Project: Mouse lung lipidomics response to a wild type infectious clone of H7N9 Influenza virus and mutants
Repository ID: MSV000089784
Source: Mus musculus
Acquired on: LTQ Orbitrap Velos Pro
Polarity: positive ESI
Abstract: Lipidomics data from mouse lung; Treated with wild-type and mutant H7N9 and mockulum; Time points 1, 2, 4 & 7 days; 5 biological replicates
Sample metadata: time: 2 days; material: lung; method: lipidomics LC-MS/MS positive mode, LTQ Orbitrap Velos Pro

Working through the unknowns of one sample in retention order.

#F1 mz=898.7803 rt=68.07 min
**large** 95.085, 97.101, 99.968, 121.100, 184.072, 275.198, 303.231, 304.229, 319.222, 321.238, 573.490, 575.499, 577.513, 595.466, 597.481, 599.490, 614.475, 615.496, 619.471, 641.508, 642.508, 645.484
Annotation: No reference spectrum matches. No formula scored well. Fragments with one fitting formula: 121.100 C9H13+, 97.101 C7H13+, 95.085 C7H11+.

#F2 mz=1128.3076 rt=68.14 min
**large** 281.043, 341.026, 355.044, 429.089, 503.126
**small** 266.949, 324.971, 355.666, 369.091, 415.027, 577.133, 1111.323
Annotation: Reads as siloxane background ion. A better scan would help confirm this. (p = 0.93)

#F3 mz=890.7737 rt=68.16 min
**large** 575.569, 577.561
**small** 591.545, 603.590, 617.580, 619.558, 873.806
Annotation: Ion formula C55H104NO7+; adduct and structure open. A better scan would help confirm this.
